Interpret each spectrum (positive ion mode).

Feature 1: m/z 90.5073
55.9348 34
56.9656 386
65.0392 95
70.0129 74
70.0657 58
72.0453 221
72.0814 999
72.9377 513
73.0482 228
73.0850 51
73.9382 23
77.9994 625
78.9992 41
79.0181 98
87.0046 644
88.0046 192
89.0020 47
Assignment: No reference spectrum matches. No confident formula.

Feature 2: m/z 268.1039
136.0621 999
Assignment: [M+H]+ of C10H13N5O4, probably Adenosine, Nc1ncnc2c1ncn2C1OC(CO)C(O)C1O.
Candidates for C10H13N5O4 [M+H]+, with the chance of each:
  0.75 Adenosine, Nc1ncnc2c1ncn2C1OC(CO)C(O)C1O
  0.25 other
Peaks:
  m/z 136.0621 C5H6N5+ protonated adenine

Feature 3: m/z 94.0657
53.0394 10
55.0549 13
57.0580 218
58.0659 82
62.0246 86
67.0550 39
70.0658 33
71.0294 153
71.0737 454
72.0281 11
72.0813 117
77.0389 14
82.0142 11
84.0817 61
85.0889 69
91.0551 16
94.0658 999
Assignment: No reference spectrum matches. No confident formula.

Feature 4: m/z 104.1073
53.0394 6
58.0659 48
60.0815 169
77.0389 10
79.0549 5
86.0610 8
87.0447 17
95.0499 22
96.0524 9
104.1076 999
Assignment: [M]+ of C5H14NO, probably Choline, C[N+](C)(C)CCO. Class: Organonitrogen compounds.
Candidates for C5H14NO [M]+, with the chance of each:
  0.90 Choline, C[N+](C)(C)CCO
  0.10 other
Peaks:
  m/z 58.0659 C3H8N+ dimethyliminium
  m/z 60.0815 C3H10N+ protonated trimethylamine
  m/z 104.1076 C5H14NO+ (precursor)

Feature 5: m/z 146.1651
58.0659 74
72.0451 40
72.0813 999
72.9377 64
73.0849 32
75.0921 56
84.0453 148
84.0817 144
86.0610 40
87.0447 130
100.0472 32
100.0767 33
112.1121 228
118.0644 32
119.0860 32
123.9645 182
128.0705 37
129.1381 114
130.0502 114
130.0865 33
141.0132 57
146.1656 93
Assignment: [M+H]+ of C7H19N3, probably spermidine, NCCCCNCCCN. Class: Organonitrogen compounds.
Candidates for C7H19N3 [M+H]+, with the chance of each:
  0.82 spermidine, NCCCCNCCCN
  0.18 other
Peaks:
  m/z 58.0659 C3H8N+
  m/z 72.0813 C4H10N+
  m/z 75.0921 C3H11N2+
  m/z 129.1381 C7H17N2+
  m/z 146.1656 C7H20N3+ (precursor)

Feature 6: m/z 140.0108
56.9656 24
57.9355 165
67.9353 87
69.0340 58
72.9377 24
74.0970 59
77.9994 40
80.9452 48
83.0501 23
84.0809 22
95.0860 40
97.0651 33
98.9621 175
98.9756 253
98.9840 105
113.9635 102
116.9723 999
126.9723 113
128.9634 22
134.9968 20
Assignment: Reads as inorganic or metal-containing ion. This scan alone may not settle the call.

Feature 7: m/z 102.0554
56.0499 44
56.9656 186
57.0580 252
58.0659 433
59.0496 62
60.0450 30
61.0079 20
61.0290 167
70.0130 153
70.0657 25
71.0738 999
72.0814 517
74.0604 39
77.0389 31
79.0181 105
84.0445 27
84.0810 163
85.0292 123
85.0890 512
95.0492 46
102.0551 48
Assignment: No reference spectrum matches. No confident formula. Precursor loses NH3 to 85.0292, CO2 to 58.0659. Small ions: 85.0292 C4H5O2+, 61.0290 C2H5O2+, 59.0496 C3H7O+.

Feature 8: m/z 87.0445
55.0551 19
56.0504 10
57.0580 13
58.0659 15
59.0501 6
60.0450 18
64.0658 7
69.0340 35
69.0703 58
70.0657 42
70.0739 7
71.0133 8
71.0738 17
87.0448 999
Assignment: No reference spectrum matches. No confident formula. Precursor loses H2O to 69.0340. Small ions: 71.0133 C3H3O2+, 69.0340 C4H5O+.

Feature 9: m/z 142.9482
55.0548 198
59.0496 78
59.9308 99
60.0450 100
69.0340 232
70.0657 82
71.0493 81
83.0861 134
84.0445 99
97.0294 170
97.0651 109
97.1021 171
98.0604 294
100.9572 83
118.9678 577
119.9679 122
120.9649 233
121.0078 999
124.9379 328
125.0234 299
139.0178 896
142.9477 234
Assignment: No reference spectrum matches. No confident formula. Precursor loses H2O to 124.9379.

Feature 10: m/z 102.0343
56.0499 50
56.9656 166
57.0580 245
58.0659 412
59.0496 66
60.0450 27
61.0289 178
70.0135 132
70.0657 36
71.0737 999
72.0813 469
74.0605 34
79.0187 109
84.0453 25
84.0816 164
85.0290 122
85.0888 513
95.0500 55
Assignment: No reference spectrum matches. No confident formula.

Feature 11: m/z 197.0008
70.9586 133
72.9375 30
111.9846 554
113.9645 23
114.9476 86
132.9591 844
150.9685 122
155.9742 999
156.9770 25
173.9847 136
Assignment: Reads as inorganic or metal-containing ion.

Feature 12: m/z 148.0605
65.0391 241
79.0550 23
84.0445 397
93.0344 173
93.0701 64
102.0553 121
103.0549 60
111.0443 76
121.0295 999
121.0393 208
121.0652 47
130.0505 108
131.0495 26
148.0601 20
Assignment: Composition C5H10NO4+; not identified further. Much of the strong signal is not assigned to this ion.

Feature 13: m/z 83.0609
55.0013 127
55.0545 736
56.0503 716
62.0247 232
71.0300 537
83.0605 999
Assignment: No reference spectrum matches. No confident formula. Precursor loses HCN to 56.0503. Small ions: 55.0545 C4H7+.

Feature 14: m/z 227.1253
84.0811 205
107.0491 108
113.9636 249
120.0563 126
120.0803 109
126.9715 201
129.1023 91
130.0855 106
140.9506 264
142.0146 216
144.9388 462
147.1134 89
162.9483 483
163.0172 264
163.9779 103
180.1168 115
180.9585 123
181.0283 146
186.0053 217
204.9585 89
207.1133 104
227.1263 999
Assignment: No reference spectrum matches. No confident formula. Small ions: 147.1134 C6H15N2O2+, 120.0563 C6H6N3+, 84.0811 C5H10N+.

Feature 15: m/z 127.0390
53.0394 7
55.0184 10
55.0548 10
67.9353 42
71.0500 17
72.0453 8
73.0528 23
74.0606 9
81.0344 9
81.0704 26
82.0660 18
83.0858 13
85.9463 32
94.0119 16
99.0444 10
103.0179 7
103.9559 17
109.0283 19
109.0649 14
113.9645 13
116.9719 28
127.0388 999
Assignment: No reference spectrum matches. No confident formula. Precursor loses H2O to 109.0283, CO to 99.0444, CH2O2 to 81.0344, C2H2O3 to 53.0394. Small ions: 109.0283 C6H5O2+, 99.0444 C5H7O2+, 55.0548 C4H7+, 55.0184 C3H3O+.

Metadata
Organism listed for the study: Rattus norvegicus
Instrument: Thermo Q Exactive HF-X Orbitrap
Method: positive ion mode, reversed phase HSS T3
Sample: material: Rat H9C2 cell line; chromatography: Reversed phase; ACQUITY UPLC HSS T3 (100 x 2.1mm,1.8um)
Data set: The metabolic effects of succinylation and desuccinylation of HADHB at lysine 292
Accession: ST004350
